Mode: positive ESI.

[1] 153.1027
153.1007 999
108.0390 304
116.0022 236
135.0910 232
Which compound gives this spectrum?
Ion formula probably C8H13N2O+. A better scan would help confirm this. Observed at 164 s.

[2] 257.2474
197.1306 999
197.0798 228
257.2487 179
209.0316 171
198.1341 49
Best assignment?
Ion formula probably C16H33O2+. Much of the strong signal is not assigned to this ion. Observed at 170 s.

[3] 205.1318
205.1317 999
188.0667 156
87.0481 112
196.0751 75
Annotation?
The ion is C10H18N2NaO+. Another ion of the same compound would help confirm this. Observed at 197 s.

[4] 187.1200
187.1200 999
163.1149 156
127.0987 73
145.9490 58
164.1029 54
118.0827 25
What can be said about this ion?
The ion is C10H16N2Na+. Another ion of the same compound would help confirm this. Observed at 257 s.

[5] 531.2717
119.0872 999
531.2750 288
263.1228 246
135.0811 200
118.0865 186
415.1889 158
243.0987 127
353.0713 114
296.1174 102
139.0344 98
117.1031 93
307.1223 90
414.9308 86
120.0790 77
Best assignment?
Fragments with one fitting formula: 118.0865 C5H12NO2+, 117.1031 C5H13N2O+. Observed at 314 s.

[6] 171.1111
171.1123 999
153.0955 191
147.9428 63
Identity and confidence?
Ion formula probably C8H15N2O2+. A better scan would help confirm this. Observed at 323 s.

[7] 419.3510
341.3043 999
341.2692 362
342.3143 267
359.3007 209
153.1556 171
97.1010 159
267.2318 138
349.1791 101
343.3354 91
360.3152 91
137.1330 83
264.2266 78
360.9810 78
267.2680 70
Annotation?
Mass differences fit C6H6 to 341.3043. Fragments with one fitting formula: 137.1330 C10H17+, 97.1010 C7H13+. Observed at 472 s.

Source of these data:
Instrument: maXis
Run type: blank
Data set: Staphylococcus healthy skin isolates
